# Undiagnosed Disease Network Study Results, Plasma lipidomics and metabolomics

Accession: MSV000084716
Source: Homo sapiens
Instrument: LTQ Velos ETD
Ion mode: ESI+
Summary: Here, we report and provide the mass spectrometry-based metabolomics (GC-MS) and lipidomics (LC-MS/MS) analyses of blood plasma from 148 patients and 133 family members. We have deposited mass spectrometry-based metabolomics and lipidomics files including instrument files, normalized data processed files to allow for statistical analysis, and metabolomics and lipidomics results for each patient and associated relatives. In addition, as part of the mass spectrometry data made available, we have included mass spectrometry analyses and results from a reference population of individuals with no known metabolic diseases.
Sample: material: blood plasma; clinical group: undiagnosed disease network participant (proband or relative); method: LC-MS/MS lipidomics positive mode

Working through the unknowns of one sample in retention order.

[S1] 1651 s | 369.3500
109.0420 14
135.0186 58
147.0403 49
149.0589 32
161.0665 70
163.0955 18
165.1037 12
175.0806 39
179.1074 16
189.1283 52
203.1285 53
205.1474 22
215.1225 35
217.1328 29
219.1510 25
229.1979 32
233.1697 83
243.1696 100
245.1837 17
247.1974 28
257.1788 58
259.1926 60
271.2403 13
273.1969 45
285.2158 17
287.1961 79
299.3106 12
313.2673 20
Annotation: Ion formula C27H45+; adduct and structure open. This scan alone may not settle the call. Much of the strong signal is not assigned to this ion.

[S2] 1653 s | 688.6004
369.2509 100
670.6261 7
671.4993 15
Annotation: Best ion formula, uncertain: C47H78NO2+. This scan alone may not settle the call. Much of the strong signal is not assigned to this ion.

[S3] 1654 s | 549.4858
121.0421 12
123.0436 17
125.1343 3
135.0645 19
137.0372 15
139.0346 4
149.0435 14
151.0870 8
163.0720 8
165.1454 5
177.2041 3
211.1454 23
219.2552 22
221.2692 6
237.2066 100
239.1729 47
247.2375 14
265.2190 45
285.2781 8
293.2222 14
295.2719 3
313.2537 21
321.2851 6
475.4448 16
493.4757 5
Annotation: Ion formula C35H65O4+; adduct and structure open. This scan alone may not settle the call. Much of the strong signal is not assigned to this ion.

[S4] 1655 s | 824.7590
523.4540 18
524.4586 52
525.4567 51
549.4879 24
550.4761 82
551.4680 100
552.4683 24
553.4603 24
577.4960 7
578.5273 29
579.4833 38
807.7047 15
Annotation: Best ion formula, uncertain: C51H100NO6+. What was isolated is the M+2 isotope of that ion.

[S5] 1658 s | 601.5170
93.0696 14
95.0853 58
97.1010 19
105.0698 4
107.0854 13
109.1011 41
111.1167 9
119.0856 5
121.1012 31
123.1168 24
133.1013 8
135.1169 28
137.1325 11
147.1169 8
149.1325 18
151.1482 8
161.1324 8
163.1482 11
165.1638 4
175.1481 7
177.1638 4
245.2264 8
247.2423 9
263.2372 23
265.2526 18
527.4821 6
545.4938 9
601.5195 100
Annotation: Best ion formula, uncertain: C39H69O4+.
Assigned peaks: 601.5195 C39H69O4+ (precursor); 545.4938 C36H65O3+; 527.4821 C36H63O2+; 265.2526 C18H33O+; 263.2372 C18H31O+; 247.2423 C18H31+; 245.2264 C18H29+; 177.1638 C13H21+; 175.1481 C13H19+; 165.1638 C12H21+; 163.1482 C12H19+; 161.1324 C12H17+; 151.1482 C11H19+; 149.1325 C11H17+; 147.1169 C11H15+; 137.1325 C10H17+; 135.1169 C10H15+; 133.1013 C10H13+; 123.1168 C9H15+; 121.1012 C9H13+; 119.0856 C9H11+; 111.1167 C8H15+; 109.1011 C8H13+; 107.0854 C8H11+; 105.0698 C8H9+; 97.1010 C7H13+; 95.0853 C7H11+; 93.0696 C7H9+

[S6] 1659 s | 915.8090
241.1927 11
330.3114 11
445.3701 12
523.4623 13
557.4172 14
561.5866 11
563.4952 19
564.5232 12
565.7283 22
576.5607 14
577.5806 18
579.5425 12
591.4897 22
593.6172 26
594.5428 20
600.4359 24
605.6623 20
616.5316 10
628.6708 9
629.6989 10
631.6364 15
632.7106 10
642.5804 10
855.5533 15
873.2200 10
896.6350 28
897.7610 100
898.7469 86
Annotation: Ion formula C57H107N2O6+; adduct and structure open. This ion alone may not settle the call.

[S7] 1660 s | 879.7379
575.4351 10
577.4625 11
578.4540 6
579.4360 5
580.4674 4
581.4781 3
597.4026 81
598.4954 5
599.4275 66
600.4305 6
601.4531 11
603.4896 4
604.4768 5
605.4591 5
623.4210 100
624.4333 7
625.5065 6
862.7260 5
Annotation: Ion formula C55H100NaO6+; adduct and structure open. This scan alone may not settle the call.

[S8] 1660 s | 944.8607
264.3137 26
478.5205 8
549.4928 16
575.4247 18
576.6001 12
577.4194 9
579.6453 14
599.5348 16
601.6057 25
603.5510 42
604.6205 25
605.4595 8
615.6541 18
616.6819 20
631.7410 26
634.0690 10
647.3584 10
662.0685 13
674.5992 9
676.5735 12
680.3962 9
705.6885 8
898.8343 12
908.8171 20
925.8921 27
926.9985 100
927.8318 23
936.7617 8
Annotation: Best ion formula, uncertain: C60H114NO6+.

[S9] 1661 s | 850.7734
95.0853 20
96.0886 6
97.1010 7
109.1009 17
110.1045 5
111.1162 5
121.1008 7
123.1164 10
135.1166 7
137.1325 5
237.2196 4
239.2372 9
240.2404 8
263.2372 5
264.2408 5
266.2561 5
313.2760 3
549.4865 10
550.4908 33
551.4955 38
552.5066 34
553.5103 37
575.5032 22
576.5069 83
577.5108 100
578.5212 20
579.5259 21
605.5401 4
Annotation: Ion formula C53H102NO6+; adduct and structure open. What was isolated is the M+2 isotope of that ion.

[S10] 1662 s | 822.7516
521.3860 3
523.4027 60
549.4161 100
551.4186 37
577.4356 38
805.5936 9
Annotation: Ion formula C51H100NO6+; adduct and structure open. This scan alone may not settle the call. Much of the strong signal is not assigned to this ion.

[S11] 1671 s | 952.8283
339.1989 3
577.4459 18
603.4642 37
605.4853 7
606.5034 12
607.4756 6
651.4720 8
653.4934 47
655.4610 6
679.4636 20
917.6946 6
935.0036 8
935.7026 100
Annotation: Ion formula C61H110NO6+; adduct and structure open. This scan alone may not settle the call. Much of the strong signal is not assigned to this ion.

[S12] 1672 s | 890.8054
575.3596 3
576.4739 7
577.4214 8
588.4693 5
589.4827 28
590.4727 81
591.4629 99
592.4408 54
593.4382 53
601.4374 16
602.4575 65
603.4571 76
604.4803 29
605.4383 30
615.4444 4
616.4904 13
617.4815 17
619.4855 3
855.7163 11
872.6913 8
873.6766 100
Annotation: Ion formula C56H106NO6+; adduct and structure open. What was isolated is the M+2 isotope of that ion.

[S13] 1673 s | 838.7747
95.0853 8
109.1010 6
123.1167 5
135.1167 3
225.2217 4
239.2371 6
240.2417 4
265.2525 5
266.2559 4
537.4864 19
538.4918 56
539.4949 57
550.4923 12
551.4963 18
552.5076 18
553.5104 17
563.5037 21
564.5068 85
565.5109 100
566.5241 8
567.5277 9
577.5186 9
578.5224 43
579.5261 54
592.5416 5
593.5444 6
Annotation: Best ion formula, uncertain: C52H102NO6+. What was isolated is the M+2 isotope of that ion.

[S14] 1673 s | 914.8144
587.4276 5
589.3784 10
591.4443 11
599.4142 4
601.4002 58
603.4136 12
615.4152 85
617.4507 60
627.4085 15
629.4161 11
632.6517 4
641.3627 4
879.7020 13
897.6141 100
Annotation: Best ion formula, uncertain: C58H108NO6+. Much of the strong signal is not assigned to this ion.

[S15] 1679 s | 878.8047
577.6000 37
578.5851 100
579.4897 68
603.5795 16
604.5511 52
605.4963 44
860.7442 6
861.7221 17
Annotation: Best ion formula, uncertain: C55H106NO6+. What was isolated is the M+2 isotope of that ion.

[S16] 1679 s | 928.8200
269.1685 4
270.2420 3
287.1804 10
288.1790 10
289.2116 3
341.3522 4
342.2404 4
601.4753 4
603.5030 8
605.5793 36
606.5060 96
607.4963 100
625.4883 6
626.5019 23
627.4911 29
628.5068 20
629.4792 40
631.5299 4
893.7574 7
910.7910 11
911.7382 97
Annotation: Ion formula C59H108NO6+; adduct and structure open. What was isolated is the M+2 isotope of that ion.

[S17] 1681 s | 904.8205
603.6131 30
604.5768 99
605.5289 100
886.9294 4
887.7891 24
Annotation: Best ion formula, uncertain: C57H108NO6+. What was isolated is the M+2 isotope of that ion.

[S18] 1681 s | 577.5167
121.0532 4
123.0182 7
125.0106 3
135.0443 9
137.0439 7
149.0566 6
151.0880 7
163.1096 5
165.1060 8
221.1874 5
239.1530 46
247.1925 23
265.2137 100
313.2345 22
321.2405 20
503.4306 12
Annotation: Best ion formula, uncertain: C37H69O4+. This scan alone may not settle the call.

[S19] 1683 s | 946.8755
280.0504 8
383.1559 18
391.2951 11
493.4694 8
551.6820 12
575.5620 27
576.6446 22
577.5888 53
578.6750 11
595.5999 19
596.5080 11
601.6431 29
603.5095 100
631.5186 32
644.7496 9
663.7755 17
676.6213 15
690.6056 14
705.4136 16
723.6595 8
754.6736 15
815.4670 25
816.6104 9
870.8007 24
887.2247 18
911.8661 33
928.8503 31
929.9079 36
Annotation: Best ion formula, uncertain: C60H116NO6+.
